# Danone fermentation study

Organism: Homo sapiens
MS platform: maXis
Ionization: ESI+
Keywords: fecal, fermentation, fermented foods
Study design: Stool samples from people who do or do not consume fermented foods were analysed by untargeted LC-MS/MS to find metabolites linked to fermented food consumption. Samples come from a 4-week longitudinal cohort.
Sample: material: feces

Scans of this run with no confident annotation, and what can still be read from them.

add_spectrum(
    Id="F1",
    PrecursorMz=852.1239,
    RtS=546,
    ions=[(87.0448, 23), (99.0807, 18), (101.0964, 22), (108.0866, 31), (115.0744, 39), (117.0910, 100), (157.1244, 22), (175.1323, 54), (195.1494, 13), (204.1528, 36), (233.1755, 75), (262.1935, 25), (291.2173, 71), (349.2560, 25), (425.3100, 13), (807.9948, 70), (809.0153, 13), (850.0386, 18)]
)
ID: Fragments with one fitting formula: 117.0910 C6H13O2+, 101.0964 C6H13O+, 99.0807 C6H11O+, 87.0448 C4H7O2+. No formula scored well. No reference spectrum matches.

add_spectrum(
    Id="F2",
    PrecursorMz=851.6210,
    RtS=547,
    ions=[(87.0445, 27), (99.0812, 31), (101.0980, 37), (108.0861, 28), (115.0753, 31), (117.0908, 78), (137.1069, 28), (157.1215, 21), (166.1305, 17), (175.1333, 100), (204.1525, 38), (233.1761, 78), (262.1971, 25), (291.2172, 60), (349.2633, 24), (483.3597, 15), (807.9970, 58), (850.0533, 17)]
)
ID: Fragments with one fitting formula: 137.1069 C8H13N2+, 115.0753 C6H11O2+, 99.0812 C6H11O+, 87.0445 C4H7O2+. No formula scored well. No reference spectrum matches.

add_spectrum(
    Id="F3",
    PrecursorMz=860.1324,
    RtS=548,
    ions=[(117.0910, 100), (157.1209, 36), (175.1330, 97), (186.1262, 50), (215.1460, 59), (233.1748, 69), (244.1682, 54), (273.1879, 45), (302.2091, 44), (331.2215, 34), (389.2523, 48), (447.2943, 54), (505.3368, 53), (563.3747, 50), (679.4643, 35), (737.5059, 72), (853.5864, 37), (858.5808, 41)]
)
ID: Fragments with one fitting formula: 117.0910 C6H13O2+. No formula scored well. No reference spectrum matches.

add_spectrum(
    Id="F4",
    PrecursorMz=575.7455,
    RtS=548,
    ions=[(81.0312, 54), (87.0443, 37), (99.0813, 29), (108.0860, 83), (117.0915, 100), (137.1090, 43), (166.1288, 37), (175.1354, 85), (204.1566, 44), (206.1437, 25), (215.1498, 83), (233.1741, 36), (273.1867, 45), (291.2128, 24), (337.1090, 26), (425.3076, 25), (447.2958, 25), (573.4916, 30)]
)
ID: Fragments with one fitting formula: 117.0915 C6H13O2+, 87.0443 C4H7O2+. No formula scored well. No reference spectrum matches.

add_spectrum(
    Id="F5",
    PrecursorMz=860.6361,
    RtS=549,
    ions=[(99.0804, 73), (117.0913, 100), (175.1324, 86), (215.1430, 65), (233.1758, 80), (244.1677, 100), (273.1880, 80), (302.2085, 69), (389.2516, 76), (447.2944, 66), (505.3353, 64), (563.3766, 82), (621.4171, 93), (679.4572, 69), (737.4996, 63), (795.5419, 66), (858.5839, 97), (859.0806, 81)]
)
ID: Fragments with one fitting formula: 117.0913 C6H13O2+, 99.0804 C6H11O+. No formula scored well. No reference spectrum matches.

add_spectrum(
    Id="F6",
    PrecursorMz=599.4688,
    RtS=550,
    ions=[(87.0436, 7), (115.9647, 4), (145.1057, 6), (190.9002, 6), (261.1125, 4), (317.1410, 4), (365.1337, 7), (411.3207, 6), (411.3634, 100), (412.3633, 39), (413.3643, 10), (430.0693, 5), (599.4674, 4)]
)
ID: Best ion formula, uncertain: C38H63O5+.
Annotated peaks: 599.4674 C38H63O5+ precursor | 411.3634 C29H47O+ (loss of C9H16O4) | 261.1125 C15H17O4+ | 87.0436 C4H7O2+

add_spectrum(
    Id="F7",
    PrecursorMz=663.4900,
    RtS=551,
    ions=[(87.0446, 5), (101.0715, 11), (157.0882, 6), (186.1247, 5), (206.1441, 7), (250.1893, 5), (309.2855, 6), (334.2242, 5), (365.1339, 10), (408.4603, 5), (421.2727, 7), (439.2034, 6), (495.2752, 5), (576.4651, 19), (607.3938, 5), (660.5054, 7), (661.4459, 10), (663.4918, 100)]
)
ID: Best ion formula, uncertain: C36H68N2NaO7+. A better scan would help confirm this.

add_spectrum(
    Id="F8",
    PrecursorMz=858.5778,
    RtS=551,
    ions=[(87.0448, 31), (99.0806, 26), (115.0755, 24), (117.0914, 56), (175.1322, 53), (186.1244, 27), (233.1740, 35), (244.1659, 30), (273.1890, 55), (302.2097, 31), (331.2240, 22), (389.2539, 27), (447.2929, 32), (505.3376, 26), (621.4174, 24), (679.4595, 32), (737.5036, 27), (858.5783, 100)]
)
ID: Fragments with one fitting formula: 117.0914 C6H13O2+, 115.0755 C6H11O2+, 99.0806 C6H11O+, 87.0448 C4H7O2+. No formula scored well. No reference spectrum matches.

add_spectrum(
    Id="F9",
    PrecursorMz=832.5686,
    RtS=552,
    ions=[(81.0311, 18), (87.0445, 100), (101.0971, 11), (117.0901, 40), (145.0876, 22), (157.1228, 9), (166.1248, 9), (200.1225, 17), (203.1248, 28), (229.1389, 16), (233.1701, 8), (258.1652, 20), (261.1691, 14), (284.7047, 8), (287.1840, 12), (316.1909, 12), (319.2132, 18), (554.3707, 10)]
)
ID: Fragments with one fitting formula: 157.1228 C9H17O2+, 87.0445 C4H7O2+. No formula scored well. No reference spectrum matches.

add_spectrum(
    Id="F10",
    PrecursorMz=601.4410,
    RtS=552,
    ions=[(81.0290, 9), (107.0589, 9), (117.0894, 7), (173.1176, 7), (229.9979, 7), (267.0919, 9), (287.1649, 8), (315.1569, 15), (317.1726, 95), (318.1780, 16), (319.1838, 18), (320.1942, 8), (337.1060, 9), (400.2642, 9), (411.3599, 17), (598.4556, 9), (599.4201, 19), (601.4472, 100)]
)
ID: Fragments with one fitting formula: 173.1176 C9H17O3+. No formula scored well. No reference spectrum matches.

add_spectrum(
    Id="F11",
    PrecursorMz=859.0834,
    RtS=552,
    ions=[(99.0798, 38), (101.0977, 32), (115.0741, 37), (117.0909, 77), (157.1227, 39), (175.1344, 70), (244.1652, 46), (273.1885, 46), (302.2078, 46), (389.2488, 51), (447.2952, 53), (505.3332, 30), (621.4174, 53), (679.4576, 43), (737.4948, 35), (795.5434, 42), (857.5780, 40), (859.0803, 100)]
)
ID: Fragments with one fitting formula: 157.1227 C9H17O2+, 117.0909 C6H13O2+. No formula scored well. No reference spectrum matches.

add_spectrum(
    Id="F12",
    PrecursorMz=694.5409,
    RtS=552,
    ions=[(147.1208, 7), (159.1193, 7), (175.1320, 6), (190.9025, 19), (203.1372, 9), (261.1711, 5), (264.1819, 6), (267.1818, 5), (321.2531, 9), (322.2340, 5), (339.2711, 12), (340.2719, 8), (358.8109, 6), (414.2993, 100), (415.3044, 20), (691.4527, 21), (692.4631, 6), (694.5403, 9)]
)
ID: Best ion formula, uncertain: C44H72NO5+.
Annotated peaks: 694.5403 C44H72NO5+ precursor | 414.2993 C26H40NO3+ | 175.1320 C9H19O3+

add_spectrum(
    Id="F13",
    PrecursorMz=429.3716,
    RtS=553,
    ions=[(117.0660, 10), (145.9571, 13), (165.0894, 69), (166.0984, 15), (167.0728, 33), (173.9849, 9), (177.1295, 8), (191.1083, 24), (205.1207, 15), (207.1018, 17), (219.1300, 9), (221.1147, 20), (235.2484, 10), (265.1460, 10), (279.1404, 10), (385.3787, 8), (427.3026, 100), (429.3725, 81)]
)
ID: Composition C29H49O2+; not identified further. A better scan would help confirm this.

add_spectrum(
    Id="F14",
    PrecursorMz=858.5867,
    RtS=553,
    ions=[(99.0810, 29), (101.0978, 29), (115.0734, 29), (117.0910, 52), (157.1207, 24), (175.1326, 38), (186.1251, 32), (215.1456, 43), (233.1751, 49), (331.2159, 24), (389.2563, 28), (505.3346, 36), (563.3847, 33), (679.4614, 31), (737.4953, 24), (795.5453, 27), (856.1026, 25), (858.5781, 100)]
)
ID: Fragments with one fitting formula: 117.0910 C6H13O2+, 99.0810 C6H11O+. No formula scored well. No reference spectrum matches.

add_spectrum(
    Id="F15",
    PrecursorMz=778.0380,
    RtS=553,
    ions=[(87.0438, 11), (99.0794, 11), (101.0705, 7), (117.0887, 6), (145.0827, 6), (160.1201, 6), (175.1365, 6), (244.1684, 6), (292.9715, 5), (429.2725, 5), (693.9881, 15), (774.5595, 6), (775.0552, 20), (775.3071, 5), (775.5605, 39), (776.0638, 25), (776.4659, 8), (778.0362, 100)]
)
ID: Fragments with one fitting formula: 101.0705 C4H9N2O+, 87.0438 C4H7O2+. No formula scored well. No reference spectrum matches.
